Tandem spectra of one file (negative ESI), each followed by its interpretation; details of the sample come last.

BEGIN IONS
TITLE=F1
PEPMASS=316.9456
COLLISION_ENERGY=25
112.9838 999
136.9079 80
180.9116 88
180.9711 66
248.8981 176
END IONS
Likely inorganic or metal-containing ion. The spectrum may be mixed. RT 431 s.

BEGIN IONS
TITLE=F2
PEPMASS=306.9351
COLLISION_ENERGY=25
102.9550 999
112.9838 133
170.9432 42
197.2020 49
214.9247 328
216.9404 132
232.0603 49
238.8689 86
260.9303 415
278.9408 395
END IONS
Likely inorganic or metal-containing ion. The spectrum may be mixed. RT 425 s.

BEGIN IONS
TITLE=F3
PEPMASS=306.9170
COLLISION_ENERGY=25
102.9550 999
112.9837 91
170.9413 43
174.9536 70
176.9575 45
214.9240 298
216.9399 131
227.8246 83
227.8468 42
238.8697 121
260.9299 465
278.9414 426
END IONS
Likely inorganic or metal-containing ion. The spectrum may be mixed. RT 429 s.

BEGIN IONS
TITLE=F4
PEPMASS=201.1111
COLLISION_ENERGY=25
75.0071 25
89.0230 23 C3H5O3-
110.9186 23
111.0798 32 C7H11O-
112.9379 68
126.0835 20
132.9774 49
139.0748 39 C8H11O2-
139.1108 263 C9H15O-
148.1688 21
157.0851 125 C8H13O3-
157.1217 23 C9H17O2-
177.1274 20
183.0646 56
183.1006 151 C10H15O3-
201.1111 999 C10H17O4- (precursor)
END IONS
Best ion formula, uncertain: C10H17O4-. RT 424 s.

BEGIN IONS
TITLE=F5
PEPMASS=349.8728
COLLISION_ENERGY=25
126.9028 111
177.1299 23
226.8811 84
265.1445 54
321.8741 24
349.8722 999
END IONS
Likely inorganic or metal-containing ion. RT 428 s.

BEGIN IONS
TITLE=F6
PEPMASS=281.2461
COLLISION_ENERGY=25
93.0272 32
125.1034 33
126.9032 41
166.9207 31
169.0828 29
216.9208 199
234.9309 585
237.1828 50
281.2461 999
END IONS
Likely inorganic or metal-containing ion. RT 425 s.

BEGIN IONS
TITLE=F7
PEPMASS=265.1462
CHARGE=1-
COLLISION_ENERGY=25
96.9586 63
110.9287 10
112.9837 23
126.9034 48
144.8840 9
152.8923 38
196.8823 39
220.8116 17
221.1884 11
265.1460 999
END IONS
Likely inorganic or metal-containing ion. RT 422 s.

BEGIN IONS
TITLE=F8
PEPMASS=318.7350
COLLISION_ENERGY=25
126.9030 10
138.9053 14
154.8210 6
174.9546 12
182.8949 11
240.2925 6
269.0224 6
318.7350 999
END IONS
Likely inorganic or metal-containing ion. RT 430 s.

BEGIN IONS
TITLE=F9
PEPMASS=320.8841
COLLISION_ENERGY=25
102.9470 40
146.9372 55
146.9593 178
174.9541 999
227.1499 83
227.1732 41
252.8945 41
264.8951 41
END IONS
Likely inorganic or metal-containing ion. RT 422 s.

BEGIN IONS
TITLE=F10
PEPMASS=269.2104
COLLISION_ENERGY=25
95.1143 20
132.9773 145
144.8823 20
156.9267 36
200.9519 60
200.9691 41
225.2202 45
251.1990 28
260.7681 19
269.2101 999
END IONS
Best ion formula, uncertain: C16H29O3-. This scan alone may not settle the call. RT 435 s.

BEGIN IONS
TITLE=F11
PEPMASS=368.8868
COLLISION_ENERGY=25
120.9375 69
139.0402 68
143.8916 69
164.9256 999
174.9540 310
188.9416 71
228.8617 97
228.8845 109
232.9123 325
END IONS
Likely inorganic or metal-containing ion. This scan alone may not settle the call. RT 436 s.

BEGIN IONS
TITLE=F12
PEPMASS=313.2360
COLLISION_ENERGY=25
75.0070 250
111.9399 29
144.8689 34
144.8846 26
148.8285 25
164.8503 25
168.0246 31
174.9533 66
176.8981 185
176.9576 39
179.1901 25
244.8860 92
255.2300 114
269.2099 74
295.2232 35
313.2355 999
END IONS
Best ion formula, uncertain: C18H33O4-. RT 425 s.

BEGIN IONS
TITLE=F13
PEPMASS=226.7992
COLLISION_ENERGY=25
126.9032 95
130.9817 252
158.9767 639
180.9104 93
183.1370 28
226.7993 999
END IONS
Likely inorganic or metal-containing ion. The spectrum may be mixed. RT 422 s.

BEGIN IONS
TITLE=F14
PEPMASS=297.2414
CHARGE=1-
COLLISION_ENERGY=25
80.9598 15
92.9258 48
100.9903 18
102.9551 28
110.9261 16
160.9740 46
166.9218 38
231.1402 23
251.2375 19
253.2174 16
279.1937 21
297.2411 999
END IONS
Best ion formula, uncertain: C18H33O3-. This scan alone may not settle the call. RT 426 s.

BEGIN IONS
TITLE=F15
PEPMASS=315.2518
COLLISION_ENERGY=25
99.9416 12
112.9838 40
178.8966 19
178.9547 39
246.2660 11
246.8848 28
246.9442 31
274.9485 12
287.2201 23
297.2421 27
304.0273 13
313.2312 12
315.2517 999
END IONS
Ion formula C18H35O4-; adduct and structure open. This scan alone may not settle the call. RT 432 s.

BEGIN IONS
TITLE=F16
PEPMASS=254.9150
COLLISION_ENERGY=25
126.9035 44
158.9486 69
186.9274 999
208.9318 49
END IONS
Likely inorganic or metal-containing ion. The spectrum may be mixed. RT 437 s.

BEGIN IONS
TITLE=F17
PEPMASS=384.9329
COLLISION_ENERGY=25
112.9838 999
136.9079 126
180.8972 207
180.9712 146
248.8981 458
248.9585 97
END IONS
Likely inorganic or metal-containing ion. RT 429 s.

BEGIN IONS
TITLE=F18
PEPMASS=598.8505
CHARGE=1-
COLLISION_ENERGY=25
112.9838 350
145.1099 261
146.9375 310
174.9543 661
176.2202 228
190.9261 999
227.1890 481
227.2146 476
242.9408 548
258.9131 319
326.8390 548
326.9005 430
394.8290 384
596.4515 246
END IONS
Likely inorganic or metal-containing ion. RT 421 s.

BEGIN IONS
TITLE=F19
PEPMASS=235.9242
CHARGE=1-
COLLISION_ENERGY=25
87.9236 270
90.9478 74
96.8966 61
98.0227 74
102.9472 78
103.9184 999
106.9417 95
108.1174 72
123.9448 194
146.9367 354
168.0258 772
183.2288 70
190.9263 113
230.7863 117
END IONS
Likely inorganic or metal-containing ion. RT 434 s.

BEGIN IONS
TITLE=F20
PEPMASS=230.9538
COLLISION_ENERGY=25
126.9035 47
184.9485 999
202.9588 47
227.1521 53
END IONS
Likely inorganic or metal-containing ion. RT 431 s.

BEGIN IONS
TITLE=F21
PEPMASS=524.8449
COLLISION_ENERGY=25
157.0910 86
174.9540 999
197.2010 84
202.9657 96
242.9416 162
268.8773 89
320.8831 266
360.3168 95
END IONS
Likely inorganic or metal-containing ion. RT 437 s.

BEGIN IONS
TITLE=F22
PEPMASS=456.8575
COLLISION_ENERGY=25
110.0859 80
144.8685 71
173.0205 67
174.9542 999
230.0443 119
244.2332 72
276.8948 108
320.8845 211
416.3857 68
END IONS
Likely inorganic or metal-containing ion. RT 425 s.

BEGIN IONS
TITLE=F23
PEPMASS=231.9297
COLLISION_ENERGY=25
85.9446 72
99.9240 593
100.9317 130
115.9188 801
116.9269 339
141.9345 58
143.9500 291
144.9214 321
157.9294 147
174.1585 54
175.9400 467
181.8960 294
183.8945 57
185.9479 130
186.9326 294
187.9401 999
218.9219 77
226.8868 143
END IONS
Likely inorganic or metal-containing ion. RT 436 s.

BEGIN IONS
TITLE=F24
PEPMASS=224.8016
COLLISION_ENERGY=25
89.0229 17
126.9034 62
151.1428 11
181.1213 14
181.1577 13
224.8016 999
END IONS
Likely inorganic or metal-containing ion. This scan alone may not settle the call. RT 422 s.

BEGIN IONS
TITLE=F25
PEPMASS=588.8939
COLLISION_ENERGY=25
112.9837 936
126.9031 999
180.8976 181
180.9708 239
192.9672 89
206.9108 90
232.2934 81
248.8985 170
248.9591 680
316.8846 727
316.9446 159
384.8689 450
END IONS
Likely inorganic or metal-containing ion. RT 424 s.

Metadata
Sample origin: Mus musculus
Instrument: Thermo Q Exactive Plus Orbitrap
Study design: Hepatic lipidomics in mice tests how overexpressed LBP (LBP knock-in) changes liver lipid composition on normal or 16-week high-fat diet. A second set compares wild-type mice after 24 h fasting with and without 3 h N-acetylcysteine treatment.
Method: negative mode, reversed phase C18
Material: liver
Genotype: LBP overexpression knock-in (LBP KI/KI)
Treatment: normal diet
Time: 16 weeks
Project: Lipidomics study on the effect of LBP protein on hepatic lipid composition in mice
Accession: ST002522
